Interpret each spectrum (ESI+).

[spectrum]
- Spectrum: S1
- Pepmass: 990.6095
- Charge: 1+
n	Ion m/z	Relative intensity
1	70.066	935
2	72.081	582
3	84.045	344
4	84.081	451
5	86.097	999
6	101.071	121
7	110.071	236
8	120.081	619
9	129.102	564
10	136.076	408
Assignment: Fragments with one fitting formula: 136.076 C8H10NO+, 129.102 C6H13N2O+, 120.081 C8H10N+, 110.071 C5H8N3+, 101.071 C4H9N2O+, 86.097 C5H12N+, 84.081 C5H10N+, 84.045 C4H6NO+, 72.081 C4H10N+, 70.066 C4H8N+. Commonly read as 136.076 (tyrosine immonium), 120.081 (phenylalanine immonium), 110.071 (histidine immonium), though other structures fit. Elutes at 4.3 min.

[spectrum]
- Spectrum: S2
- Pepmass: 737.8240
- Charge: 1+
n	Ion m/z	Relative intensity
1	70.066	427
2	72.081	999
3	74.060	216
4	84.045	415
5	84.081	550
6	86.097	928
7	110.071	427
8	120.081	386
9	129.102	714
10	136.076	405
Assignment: Fragments with one fitting formula: 136.076 C8H10NO+, 129.102 C6H13N2O+, 120.081 C8H10N+, 110.071 C5H8N3+, 86.097 C5H12N+, 84.081 C5H10N+, 84.045 C4H6NO+, 74.060 C3H8NO+, 72.081 C4H10N+, 70.066 C4H8N+. Commonly read as 136.076 (tyrosine immonium), 120.081 (phenylalanine immonium), 110.071 (histidine immonium), though other structures fit. Elutes at 3.8 min.

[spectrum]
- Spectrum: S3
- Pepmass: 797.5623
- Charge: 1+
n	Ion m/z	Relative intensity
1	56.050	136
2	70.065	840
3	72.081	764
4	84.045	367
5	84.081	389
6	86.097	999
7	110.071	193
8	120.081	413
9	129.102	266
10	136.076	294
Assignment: Fragments with one fitting formula: 136.076 C8H10NO+, 129.102 C6H13N2O+, 120.081 C8H10N+, 110.071 C5H8N3+, 86.097 C5H12N+, 84.081 C5H10N+, 84.045 C4H6NO+, 72.081 C4H10N+, 70.065 C4H8N+, 56.050 C3H6N+. Commonly read as 136.076 (tyrosine immonium), 120.081 (phenylalanine immonium), 110.071 (histidine immonium), though other structures fit. Elutes at 5.5 min.

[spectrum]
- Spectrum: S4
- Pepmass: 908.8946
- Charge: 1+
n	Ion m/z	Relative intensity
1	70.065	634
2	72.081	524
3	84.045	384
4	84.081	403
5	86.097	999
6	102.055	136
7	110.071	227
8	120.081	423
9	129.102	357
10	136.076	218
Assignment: Fragments with one fitting formula: 136.076 C8H10NO+, 129.102 C6H13N2O+, 120.081 C8H10N+, 110.071 C5H8N3+, 102.055 C4H8NO2+, 86.097 C5H12N+, 84.081 C5H10N+, 84.045 C4H6NO+, 72.081 C4H10N+, 70.065 C4H8N+. Commonly read as 136.076 (tyrosine immonium), 120.081 (phenylalanine immonium), 110.071 (histidine immonium), though other structures fit. Elutes at 4.9 min.

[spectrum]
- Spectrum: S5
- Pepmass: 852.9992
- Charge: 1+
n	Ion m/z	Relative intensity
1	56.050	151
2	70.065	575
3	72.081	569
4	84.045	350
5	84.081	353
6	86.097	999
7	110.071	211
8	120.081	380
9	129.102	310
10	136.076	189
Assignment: Fragments with one fitting formula: 136.076 C8H10NO+, 129.102 C6H13N2O+, 120.081 C8H10N+, 110.071 C5H8N3+, 86.097 C5H12N+, 84.081 C5H10N+, 84.045 C4H6NO+, 72.081 C4H10N+, 70.065 C4H8N+, 56.050 C3H6N+. Commonly read as 136.076 (tyrosine immonium), 120.081 (phenylalanine immonium), 110.071 (histidine immonium), though other structures fit. Elutes at 4.9 min.

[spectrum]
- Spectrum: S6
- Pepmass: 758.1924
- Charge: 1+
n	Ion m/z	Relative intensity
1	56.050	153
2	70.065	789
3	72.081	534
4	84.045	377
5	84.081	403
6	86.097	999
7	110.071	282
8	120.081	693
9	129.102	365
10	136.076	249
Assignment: Fragments with one fitting formula: 136.076 C8H10NO+, 129.102 C6H13N2O+, 120.081 C8H10N+, 110.071 C5H8N3+, 86.097 C5H12N+, 84.081 C5H10N+, 84.045 C4H6NO+, 72.081 C4H10N+, 70.065 C4H8N+, 56.050 C3H6N+. Commonly read as 136.076 (tyrosine immonium), 120.081 (phenylalanine immonium), 110.071 (histidine immonium), though other structures fit. Elutes at 5.1 min.

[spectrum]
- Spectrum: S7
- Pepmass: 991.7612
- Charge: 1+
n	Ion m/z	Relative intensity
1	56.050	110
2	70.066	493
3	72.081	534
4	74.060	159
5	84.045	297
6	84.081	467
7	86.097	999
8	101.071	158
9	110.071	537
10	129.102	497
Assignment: Fragments with one fitting formula: 129.102 C6H13N2O+, 110.071 C5H8N3+, 101.071 C4H9N2O+, 86.097 C5H12N+, 84.081 C5H10N+, 84.045 C4H6NO+, 74.060 C3H8NO+, 72.081 C4H10N+, 70.066 C4H8N+, 56.050 C3H6N+. Commonly read as 110.071 (histidine immonium), 86.097 (leucine or isoleucine immonium), 84.081 (lysine or pipecolate immonium), though other structures fit. Elutes at 3.4 min.

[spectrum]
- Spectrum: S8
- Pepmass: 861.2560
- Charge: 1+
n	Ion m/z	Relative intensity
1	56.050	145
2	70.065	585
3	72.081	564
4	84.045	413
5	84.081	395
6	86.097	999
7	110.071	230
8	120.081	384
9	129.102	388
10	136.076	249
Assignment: Fragments with one fitting formula: 136.076 C8H10NO+, 129.102 C6H13N2O+, 120.081 C8H10N+, 110.071 C5H8N3+, 86.097 C5H12N+, 84.081 C5H10N+, 84.045 C4H6NO+, 72.081 C4H10N+, 70.065 C4H8N+, 56.050 C3H6N+. Commonly read as 136.076 (tyrosine immonium), 120.081 (phenylalanine immonium), 110.071 (histidine immonium), though other structures fit. Elutes at 4.8 min.

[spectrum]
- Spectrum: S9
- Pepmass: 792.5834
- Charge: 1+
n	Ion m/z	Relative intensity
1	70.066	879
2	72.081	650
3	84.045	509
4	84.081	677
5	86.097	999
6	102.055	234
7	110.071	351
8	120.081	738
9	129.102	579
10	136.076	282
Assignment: Fragments with one fitting formula: 136.076 C8H10NO+, 129.102 C6H13N2O+, 120.081 C8H10N+, 110.071 C5H8N3+, 102.055 C4H8NO2+, 86.097 C5H12N+, 84.081 C5H10N+, 84.045 C4H6NO+, 72.081 C4H10N+, 70.066 C4H8N+. Commonly read as 136.076 (tyrosine immonium), 120.081 (phenylalanine immonium), 110.071 (histidine immonium), though other structures fit. Elutes at 4.5 min.

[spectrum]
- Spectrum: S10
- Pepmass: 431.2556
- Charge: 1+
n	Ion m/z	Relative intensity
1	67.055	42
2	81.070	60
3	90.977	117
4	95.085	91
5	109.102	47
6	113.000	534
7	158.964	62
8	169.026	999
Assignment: Ion formula probably C22H40O6P+. This ion alone may not settle the call. (p = 0.58). Elutes at 6.8 min.
Annotated peaks: 67.055 C5H7+ | 81.070 C6H9+ | 95.085 C7H11+ | 109.102 C8H13+ | 113.000 CH6O4P+ | 169.026 C4H10O5P+

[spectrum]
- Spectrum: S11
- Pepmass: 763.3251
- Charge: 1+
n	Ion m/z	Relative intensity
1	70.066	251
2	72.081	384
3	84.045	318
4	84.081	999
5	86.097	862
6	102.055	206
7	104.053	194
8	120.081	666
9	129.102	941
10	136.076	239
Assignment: Fragments with one fitting formula: 136.076 C8H10NO+, 129.102 C6H13N2O+, 120.081 C8H10N+, 102.055 C4H8NO2+, 86.097 C5H12N+, 84.081 C5H10N+, 84.045 C4H6NO+, 72.081 C4H10N+, 70.066 C4H8N+. Commonly read as 136.076 (tyrosine immonium), 120.081 (phenylalanine immonium), 86.097 (leucine or isoleucine immonium), though other structures fit. Elutes at 3.7 min.

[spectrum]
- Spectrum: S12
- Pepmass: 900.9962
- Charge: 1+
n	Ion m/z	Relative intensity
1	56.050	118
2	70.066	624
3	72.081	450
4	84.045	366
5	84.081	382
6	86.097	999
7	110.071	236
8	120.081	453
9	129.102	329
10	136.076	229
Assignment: Fragments with one fitting formula: 136.076 C8H10NO+, 129.102 C6H13N2O+, 120.081 C8H10N+, 110.071 C5H8N3+, 86.097 C5H12N+, 84.081 C5H10N+, 84.045 C4H6NO+, 72.081 C4H10N+, 70.066 C4H8N+, 56.050 C3H6N+. Commonly read as 136.076 (tyrosine immonium), 120.081 (phenylalanine immonium), 110.071 (histidine immonium), though other structures fit. Elutes at 4.9 min.

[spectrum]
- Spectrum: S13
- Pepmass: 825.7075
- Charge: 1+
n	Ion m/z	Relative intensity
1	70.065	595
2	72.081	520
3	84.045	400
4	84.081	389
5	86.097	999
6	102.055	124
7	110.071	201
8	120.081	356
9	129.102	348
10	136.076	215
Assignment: Fragments with one fitting formula: 136.076 C8H10NO+, 129.102 C6H13N2O+, 120.081 C8H10N+, 110.071 C5H8N3+, 102.055 C4H8NO2+, 86.097 C5H12N+, 84.081 C5H10N+, 84.045 C4H6NO+, 72.081 C4H10N+, 70.065 C4H8N+. Commonly read as 136.076 (tyrosine immonium), 120.081 (phenylalanine immonium), 110.071 (histidine immonium), though other structures fit. Elutes at 4.8 min.

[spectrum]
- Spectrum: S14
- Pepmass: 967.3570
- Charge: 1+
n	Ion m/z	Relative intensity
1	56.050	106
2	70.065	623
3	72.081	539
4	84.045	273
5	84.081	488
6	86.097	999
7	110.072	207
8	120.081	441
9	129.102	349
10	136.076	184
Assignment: Fragments with one fitting formula: 136.076 C8H10NO+, 129.102 C6H13N2O+, 120.081 C8H10N+, 110.072 C5H8N3+, 86.097 C5H12N+, 84.081 C5H10N+, 84.045 C4H6NO+, 72.081 C4H10N+, 70.065 C4H8N+, 56.050 C3H6N+. Commonly read as 136.076 (tyrosine immonium), 120.081 (phenylalanine immonium), 110.072 (histidine immonium), though other structures fit. Elutes at 5.4 min.

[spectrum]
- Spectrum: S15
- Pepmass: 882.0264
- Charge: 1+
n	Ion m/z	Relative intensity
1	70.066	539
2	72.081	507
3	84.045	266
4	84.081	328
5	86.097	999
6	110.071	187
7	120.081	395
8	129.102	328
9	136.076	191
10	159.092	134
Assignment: Fragments with one fitting formula: 159.092 C10H11N2+, 136.076 C8H10NO+, 129.102 C6H13N2O+, 120.081 C8H10N+, 110.071 C5H8N3+, 86.097 C5H12N+, 84.081 C5H10N+, 84.045 C4H6NO+, 72.081 C4H10N+, 70.066 C4H8N+. Commonly read as 136.076 (tyrosine immonium), 120.081 (phenylalanine immonium), 110.071 (histidine immonium), though other structures fit. Elutes at 5.4 min.

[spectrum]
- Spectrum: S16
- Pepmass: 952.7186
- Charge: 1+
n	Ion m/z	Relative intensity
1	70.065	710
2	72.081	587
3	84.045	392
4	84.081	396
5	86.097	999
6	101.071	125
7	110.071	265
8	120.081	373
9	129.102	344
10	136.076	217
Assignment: Fragments with one fitting formula: 136.076 C8H10NO+, 129.102 C6H13N2O+, 120.081 C8H10N+, 110.071 C5H8N3+, 101.071 C4H9N2O+, 86.097 C5H12N+, 84.081 C5H10N+, 84.045 C4H6NO+, 72.081 C4H10N+, 70.065 C4H8N+. Commonly read as 136.076 (tyrosine immonium), 120.081 (phenylalanine immonium), 110.071 (histidine immonium), though other structures fit. Elutes at 4.9 min.

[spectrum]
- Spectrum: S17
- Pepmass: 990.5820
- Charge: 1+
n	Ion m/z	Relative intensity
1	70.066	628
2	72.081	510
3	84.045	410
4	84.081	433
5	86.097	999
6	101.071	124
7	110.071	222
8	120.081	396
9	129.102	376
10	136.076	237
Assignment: Fragments with one fitting formula: 136.076 C8H10NO+, 129.102 C6H13N2O+, 120.081 C8H10N+, 110.071 C5H8N3+, 101.071 C4H9N2O+, 86.097 C5H12N+, 84.081 C5H10N+, 84.045 C4H6NO+, 72.081 C4H10N+, 70.066 C4H8N+. Commonly read as 136.076 (tyrosine immonium), 120.081 (phenylalanine immonium), 110.071 (histidine immonium), though other structures fit. Elutes at 4.8 min.

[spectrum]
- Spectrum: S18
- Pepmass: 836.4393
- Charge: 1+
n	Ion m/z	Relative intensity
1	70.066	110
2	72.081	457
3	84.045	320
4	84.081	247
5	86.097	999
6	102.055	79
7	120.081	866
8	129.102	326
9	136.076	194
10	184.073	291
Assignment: Fragments with one fitting formula: 136.076 C8H10NO+, 120.081 C8H10N+, 102.055 C4H8NO2+, 86.097 C5H12N+, 84.081 C5H10N+, 84.045 C4H6NO+, 72.081 C4H10N+, 70.066 C4H8N+. Commonly read as 136.076 (tyrosine immonium), 120.081 (phenylalanine immonium), 84.081 (lysine or pipecolate immonium), though other structures fit. Elutes at 6.8 min.

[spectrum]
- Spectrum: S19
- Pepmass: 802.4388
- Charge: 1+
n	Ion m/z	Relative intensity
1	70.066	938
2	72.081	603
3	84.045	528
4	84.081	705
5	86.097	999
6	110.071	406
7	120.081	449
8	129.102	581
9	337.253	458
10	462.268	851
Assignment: Fragments with one fitting formula: 129.102 C6H13N2O+, 120.081 C8H10N+, 110.071 C5H8N3+, 86.097 C5H12N+, 84.081 C5H10N+, 84.045 C4H6NO+, 72.081 C4H10N+, 70.066 C4H8N+. Commonly read as 120.081 (phenylalanine immonium), 110.071 (histidine immonium), 86.097 (leucine or isoleucine immonium), though other structures fit. Elutes at 4.2 min.

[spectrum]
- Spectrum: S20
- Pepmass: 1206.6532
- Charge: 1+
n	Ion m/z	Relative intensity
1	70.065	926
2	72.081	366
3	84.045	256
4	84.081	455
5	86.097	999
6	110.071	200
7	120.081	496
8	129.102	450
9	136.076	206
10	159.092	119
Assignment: Fragments with one fitting formula: 159.092 C10H11N2+, 120.081 C8H10N+, 110.071 C5H8N3+, 86.097 C5H12N+, 84.081 C5H10N+, 84.045 C4H6NO+, 72.081 C4H10N+, 70.065 C4H8N+. Commonly read as 120.081 (phenylalanine immonium), 110.071 (histidine immonium), 86.097 (leucine or isoleucine immonium), though other structures fit. Elutes at 4.8 min.

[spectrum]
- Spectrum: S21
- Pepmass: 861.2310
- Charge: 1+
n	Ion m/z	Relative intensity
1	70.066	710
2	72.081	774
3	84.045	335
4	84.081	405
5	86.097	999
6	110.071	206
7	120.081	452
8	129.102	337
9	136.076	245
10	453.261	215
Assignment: Fragments with one fitting formula: 136.076 C8H10NO+, 129.102 C6H13N2O+, 120.081 C8H10N+, 110.071 C5H8N3+, 86.097 C5H12N+, 84.081 C5H10N+, 84.045 C4H6NO+, 72.081 C4H10N+, 70.066 C4H8N+. Commonly read as 136.076 (tyrosine immonium), 120.081 (phenylalanine immonium), 110.071 (histidine immonium), though other structures fit. Elutes at 4.7 min.

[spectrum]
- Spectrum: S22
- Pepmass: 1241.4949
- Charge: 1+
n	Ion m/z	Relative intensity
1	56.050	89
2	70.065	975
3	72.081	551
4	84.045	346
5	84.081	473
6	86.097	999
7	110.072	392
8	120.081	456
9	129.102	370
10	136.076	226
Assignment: Fragments with one fitting formula: 136.076 C8H10NO+, 120.081 C8H10N+, 110.072 C5H8N3+, 86.097 C5H12N+, 84.081 C5H10N+, 84.045 C4H6NO+, 72.081 C4H10N+, 70.065 C4H8N+, 56.050 C3H6N+. Commonly read as 136.076 (tyrosine immonium), 120.081 (phenylalanine immonium), 110.072 (histidine immonium), though other structures fit. Elutes at 4.9 min.

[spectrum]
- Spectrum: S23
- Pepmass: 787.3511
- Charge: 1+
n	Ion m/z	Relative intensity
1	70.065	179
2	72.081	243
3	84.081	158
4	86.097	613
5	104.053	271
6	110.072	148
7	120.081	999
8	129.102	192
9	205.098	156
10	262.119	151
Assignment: Fragments with one fitting formula: 129.102 C6H13N2O+, 120.081 C8H10N+, 110.072 C5H8N3+, 86.097 C5H12N+, 84.081 C5H10N+, 72.081 C4H10N+, 70.065 C4H8N+. Commonly read as 120.081 (phenylalanine immonium), 86.097 (leucine or isoleucine immonium), 84.081 (lysine or pipecolate immonium), though other structures fit. Elutes at 3.9 min.

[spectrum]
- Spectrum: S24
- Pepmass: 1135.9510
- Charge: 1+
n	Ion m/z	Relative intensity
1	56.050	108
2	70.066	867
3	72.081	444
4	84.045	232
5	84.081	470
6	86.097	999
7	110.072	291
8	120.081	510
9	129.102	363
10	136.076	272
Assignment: Fragments with one fitting formula: 136.076 C8H10NO+, 129.102 C6H13N2O+, 120.081 C8H10N+, 110.072 C5H8N3+, 86.097 C5H12N+, 84.081 C5H10N+, 84.045 C4H6NO+, 72.081 C4H10N+, 70.066 C4H8N+, 56.050 C3H6N+. Commonly read as 136.076 (tyrosine immonium), 120.081 (phenylalanine immonium), 110.072 (histidine immonium), though other structures fit. Elutes at 4.3 min.

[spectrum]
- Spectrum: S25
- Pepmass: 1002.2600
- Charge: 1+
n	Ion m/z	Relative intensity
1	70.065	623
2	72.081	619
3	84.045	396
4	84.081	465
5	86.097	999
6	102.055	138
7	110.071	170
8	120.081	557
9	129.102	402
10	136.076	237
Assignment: Fragments with one fitting formula: 136.076 C8H10NO+, 129.102 C6H13N2O+, 120.081 C8H10N+, 110.071 C5H8N3+, 102.055 C4H8NO2+, 86.097 C5H12N+, 84.081 C5H10N+, 84.045 C4H6NO+, 72.081 C4H10N+, 70.065 C4H8N+. Commonly read as 136.076 (tyrosine immonium), 120.081 (phenylalanine immonium), 110.071 (histidine immonium), though other structures fit. Elutes at 5.2 min.

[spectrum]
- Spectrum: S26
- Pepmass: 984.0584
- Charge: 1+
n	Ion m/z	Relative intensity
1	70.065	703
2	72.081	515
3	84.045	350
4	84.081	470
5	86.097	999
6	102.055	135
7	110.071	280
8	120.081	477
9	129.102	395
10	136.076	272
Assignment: Fragments with one fitting formula: 136.076 C8H10NO+, 129.102 C6H13N2O+, 120.081 C8H10N+, 110.071 C5H8N3+, 102.055 C4H8NO2+, 86.097 C5H12N+, 84.081 C5H10N+, 84.045 C4H6NO+, 72.081 C4H10N+, 70.065 C4H8N+. Commonly read as 136.076 (tyrosine immonium), 120.081 (phenylalanine immonium), 110.071 (histidine immonium), though other structures fit. Elutes at 4.9 min.

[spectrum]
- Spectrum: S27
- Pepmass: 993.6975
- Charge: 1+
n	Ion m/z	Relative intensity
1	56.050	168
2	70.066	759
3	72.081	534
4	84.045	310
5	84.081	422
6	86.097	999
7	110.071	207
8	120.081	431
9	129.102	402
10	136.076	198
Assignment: Fragments with one fitting formula: 136.076 C8H10NO+, 129.102 C6H13N2O+, 120.081 C8H10N+, 110.071 C5H8N3+, 86.097 C5H12N+, 84.081 C5H10N+, 84.045 C4H6NO+, 72.081 C4H10N+, 70.066 C4H8N+, 56.050 C3H6N+. Commonly read as 136.076 (tyrosine immonium), 120.081 (phenylalanine immonium), 110.071 (histidine immonium), though other structures fit. Elutes at 4.9 min.

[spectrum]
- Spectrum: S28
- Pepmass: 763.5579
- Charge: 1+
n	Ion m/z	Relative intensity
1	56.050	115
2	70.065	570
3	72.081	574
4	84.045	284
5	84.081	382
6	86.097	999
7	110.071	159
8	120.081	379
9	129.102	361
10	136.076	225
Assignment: Fragments with one fitting formula: 136.076 C8H10NO+, 129.102 C6H13N2O+, 120.081 C8H10N+, 110.071 C5H8N3+, 86.097 C5H12N+, 84.081 C5H10N+, 84.045 C4H6NO+, 72.081 C4H10N+, 70.065 C4H8N+, 56.050 C3H6N+. Commonly read as 136.076 (tyrosine immonium), 120.081 (phenylalanine immonium), 110.071 (histidine immonium), though other structures fit. Elutes at 4.8 min.

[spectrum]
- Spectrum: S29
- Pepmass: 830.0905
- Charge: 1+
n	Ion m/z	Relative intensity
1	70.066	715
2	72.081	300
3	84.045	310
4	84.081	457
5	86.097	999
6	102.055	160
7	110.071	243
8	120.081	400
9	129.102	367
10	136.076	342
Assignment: Fragments with one fitting formula: 136.076 C8H10NO+, 129.102 C6H13N2O+, 120.081 C8H10N+, 110.071 C5H8N3+, 102.055 C4H8NO2+, 86.097 C5H12N+, 84.081 C5H10N+, 84.045 C4H6NO+, 72.081 C4H10N+, 70.066 C4H8N+. Commonly read as 136.076 (tyrosine immonium), 120.081 (phenylalanine immonium), 110.071 (histidine immonium), though other structures fit. Elutes at 4.4 min.

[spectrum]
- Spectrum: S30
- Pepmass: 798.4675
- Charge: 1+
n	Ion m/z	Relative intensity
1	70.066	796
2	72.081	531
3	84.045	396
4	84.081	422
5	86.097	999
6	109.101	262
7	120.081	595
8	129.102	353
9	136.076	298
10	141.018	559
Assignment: Fragments with one fitting formula: 136.076 C8H10NO+, 129.102 C6H13N2O+, 120.081 C8H10N+, 109.101 C8H13+, 86.097 C5H12N+, 84.081 C5H10N+, 84.045 C4H6NO+, 72.081 C4H10N+, 70.066 C4H8N+. Commonly read as 136.076 (tyrosine immonium), 120.081 (phenylalanine immonium), 86.097 (leucine or isoleucine immonium), though other structures fit. Elutes at 5.1 min.

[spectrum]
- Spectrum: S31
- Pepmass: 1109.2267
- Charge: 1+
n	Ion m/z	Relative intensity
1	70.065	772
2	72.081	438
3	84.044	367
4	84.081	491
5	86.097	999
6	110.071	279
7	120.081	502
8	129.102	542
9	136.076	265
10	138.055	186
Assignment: Fragments with one fitting formula: 138.055 C7H8NO2+, 129.102 C6H13N2O+, 120.081 C8H10N+, 110.071 C5H8N3+, 86.097 C5H12N+, 84.081 C5H10N+, 84.044 C4H6NO+, 72.081 C4H10N+, 70.065 C4H8N+. Commonly read as 120.081 (phenylalanine immonium), 110.071 (histidine immonium), 86.097 (leucine or isoleucine immonium), though other structures fit. Elutes at 5.2 min.
